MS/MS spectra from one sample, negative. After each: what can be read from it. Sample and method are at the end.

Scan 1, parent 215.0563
58.006 / 25
59.013 / 31 <C2H3O2->
73.029 / 27 <C3H5O2->
75.008 / 72 <C2H3O3->
85.029 / 25 <C4H5O2->
109.066 / 47 <C7H9O->
111.082 / 19
115.040 / 42 <C5H7O3->
123.046 / 21 <C7H7O2- (C2H4O4 lost)>
123.082 / 25
127.077 / 36 <C7H11O2- (C2O4 lost)>
135.082 / 100
141.093 / 32
153.056 / 19 <C8H9O3- (CH2O3 lost)>
153.092 / 75
171.067 / 39 <C8H11O4- (CO2 lost)>
197.082 / 71
215.056 / 100 <C9H11O6- precursor>
Assignment: Tentative composition C9H11O6-.

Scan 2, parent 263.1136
96.960 / 18
116.929 / 8
157.051 / 14 <C7H9O4->
159.067 / 12 <C7H11O4->
171.067 / 8 <C8H11O4- (C3H8O3 lost)>
173.046 / 10 <C7H9O5- (C4H10O2 lost)>
187.061 / 25 <C8H11O5- (C3H8O2 lost)>
189.077 / 15 <C8H13O5- (C3H6O2 lost)>
199.061 / 14 <C9H11O5- (C2H8O2 lost)>
201.077 / 100 <C9H13O5- (C2H6O2 lost)>
202.080 / 10
203.093 / 13 <C9H15O5- (C2H4O2 lost)>
215.056 / 8 <C9H11O6- (C2H8O lost)>
215.093 / 19 <C10H15O5- (CH4O2 lost)>
217.072 / 87 <C9H13O6- (C2H6O lost)>
218.075 / 9
231.087 / 43 <C10H15O6- (CH4O lost)>
261.098 / 13
Assignment: Tentative composition C11H19O7-.

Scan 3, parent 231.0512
57.034 / 7 <C3H5O->
71.014 / 8 <C3H3O2->
73.029 / 11 <C3H5O2->
85.029 / 12 <C4H5O2->
87.009 / 7 <C3H3O3->
95.050 / 100 <C6H7O->
107.051 / 9 <C7H7O->
113.061 / 49 <C6H9O2->
133.066 / 7
139.040 / 14 <C7H7O3- (C2H4O4 lost)>
139.077 / 20
151.040 / 24 <C8H7O3- (CH4O4 lost)>
151.077 / 30
153.056 / 8 <C8H9O3- (CH2O4 lost)>
157.051 / 98 <C7H9O4- (C2H2O3 lost)>
169.087 / 17
195.067 / 10
213.077 / 40
Assignment: Tentative composition C9H11O7-.

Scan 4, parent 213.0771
96.960 / 24
111.046 / 6 <C6H7O2->
116.929 / 10
125.061 / 6
141.056 / 6 <C7H9O3- (C3H4O2 lost)>
157.051 / 11 <C7H9O4- (C3H4O lost)>
159.067 / 100 <C7H11O4- (C3H2O lost)>
160.070 / 8
171.067 / 13 <C8H11O4- (C2H2O lost)>
173.082 / 12
185.046 / 11 <C8H9O5- (C2H4 lost)>
187.061 / 28 <C8H11O5- (C2H2 lost)>
189.077 / 19
199.061 / 13 <C9H11O5- (CH2 lost)>
199.098 / 7
201.077 / 38
203.093 / 21
213.077 / 26 <C10H13O5- precursor>
Assignment: Tentative composition C10H13O5-.

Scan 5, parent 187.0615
96.960 / 32
96.970 / 5
111.046 / 6 <C6H7O2- (C2H4O3 lost)>
115.040 / 5 <C5H7O3- (C3H4O2 lost)>
116.929 / 13
125.061 / 16
137.061 / 6
141.056 / 9 <C7H9O3- (CH2O2 lost)>
145.051 / 5 <C6H9O4- (C2H2O lost)>
157.051 / 19 <C7H9O4- (CH2O lost)>
159.067 / 100 <C7H11O4- (CO lost)>
160.070 / 7
169.051 / 16 <C8H9O4- (H2O lost)>
171.067 / 23
173.046 / 5 <C7H9O5- (CH2 lost)>
173.082 / 10
185.046 / 16
187.061 / 90 <C8H11O5- precursor>
Assignment: Tentative composition C8H11O5-.

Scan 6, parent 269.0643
96.960 / 12
131.035 / 23 <C5H7O4->
139.077 / 8 <C8H11O2->
157.051 / 5 <C7H9O4->
159.067 / 7 <C7H11O4->
171.067 / 10 <C8H11O4- (C2H3NaO3 lost)>
183.067 / 20 <C9H11O4- (CH3NaO3 lost)>
185.046 / 6 <C8H9O5- (C2H5NaO2 lost)>
187.061 / 7 <C8H11O5- (C2H3NaO2 lost)>
199.062 / 13 <C9H11O5- (CH3NaO2 lost)>
201.077 / 100 <C9H13O5- (CHNaO2 lost)>
202.080 / 10
203.093 / 13
215.093 / 15
217.072 / 10 <C9H13O6- (CHNaO lost)>
231.087 / 15
245.067 / 11 <C10H13O7- (HNa lost)>
261.098 / 6
Assignment: Likely formula C9H14O5 ([M-H+HCOONa]-, ion C10H14NaO7-). This ion alone may not settle the call.

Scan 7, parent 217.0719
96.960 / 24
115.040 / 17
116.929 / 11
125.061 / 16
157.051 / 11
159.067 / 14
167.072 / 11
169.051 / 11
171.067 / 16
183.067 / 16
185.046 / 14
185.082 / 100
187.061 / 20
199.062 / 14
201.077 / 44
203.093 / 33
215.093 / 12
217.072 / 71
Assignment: Tentative composition C9H13O6-.

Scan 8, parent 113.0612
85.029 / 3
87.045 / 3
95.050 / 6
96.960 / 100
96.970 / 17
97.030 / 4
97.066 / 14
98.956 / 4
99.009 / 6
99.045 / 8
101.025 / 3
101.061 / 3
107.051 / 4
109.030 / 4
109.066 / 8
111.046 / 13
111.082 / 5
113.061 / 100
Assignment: The ion is C6H9O2-. A better scan would help confirm this.
